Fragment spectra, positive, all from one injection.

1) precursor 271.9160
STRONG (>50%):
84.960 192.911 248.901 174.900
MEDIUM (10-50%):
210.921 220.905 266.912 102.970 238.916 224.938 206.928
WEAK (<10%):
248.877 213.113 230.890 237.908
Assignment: Reads as inorganic or metal-containing ion. (p = 0.80). Observed at 12.0 min.

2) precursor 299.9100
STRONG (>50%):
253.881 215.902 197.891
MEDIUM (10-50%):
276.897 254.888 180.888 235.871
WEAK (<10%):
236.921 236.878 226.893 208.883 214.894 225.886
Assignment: Reads as inorganic or metal-containing ion. (p = 0.80). Observed at 12.0 min.

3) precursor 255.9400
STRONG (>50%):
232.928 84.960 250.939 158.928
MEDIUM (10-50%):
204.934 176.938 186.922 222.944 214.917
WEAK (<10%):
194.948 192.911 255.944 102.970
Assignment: Reads as inorganic or metal-containing ion. (p = 0.80). Observed at 12.0 min.

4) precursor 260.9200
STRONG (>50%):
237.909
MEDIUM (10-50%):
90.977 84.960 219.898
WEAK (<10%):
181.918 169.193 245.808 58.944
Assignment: Reads as inorganic or metal-containing ion. (p = 0.80). Observed at 12.0 min.

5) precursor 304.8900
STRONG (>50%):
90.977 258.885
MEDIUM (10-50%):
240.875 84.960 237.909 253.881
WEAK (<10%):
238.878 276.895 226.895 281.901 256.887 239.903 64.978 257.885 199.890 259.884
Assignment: Reads as inorganic or metal-containing ion. (p = 0.80). Observed at 12.0 min.

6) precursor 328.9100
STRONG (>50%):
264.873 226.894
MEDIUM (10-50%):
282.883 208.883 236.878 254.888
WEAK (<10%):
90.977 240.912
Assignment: Reads as inorganic or metal-containing ion. (p = 0.80). Observed at 12.0 min.

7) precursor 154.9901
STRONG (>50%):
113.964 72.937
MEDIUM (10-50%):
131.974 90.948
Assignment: Reads as inorganic or metal-containing ion. (p = 0.80). Observed at 12.0 min.

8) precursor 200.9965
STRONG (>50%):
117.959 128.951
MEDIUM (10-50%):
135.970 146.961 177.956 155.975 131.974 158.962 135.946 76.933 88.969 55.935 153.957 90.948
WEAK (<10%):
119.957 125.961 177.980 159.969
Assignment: Reads as inorganic or metal-containing ion. (p = 0.80). Observed at 12.0 min.

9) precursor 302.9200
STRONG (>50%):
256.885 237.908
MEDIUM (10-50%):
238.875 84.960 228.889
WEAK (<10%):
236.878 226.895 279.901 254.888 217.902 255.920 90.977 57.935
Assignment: Reads as inorganic or metal-containing ion. (p = 0.80). Observed at 12.0 min.

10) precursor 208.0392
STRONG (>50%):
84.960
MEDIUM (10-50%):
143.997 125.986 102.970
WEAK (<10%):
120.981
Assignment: Probably not a sample metabolite as such: calcium adduct ion, CaC7H10N3O2+. (p = 0.80). Observed at 12.0 min.

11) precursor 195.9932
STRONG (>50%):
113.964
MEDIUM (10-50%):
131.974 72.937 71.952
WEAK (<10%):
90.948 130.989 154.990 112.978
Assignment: Reads as inorganic or metal-containing ion. (p = 0.80). Observed at 12.0 min.

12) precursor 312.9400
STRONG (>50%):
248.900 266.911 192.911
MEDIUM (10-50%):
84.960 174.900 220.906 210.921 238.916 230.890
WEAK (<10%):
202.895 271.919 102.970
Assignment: Reads as inorganic or metal-containing ion. (p = 0.80). Observed at 12.0 min.

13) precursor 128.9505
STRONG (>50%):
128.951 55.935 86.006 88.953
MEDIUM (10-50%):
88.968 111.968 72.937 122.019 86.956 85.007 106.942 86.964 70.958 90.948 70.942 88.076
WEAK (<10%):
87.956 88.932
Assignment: Reads as inorganic or metal-containing ion. (p = 0.80). Observed at 12.0 min.

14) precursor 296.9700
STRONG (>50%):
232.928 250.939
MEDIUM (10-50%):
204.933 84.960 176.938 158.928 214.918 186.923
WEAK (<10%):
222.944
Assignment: Reads as inorganic or metal-containing ion. (p = 0.80). Observed at 12.0 min.

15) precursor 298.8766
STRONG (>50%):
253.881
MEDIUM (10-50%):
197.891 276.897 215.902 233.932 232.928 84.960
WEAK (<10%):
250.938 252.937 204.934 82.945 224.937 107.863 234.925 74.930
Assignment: Reads as inorganic or metal-containing ion. (p = 0.80). Observed at 12.0 min.

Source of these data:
Instrument: Q Exactive
Run type: blank
Study: ONR Primary - Rat - fecal
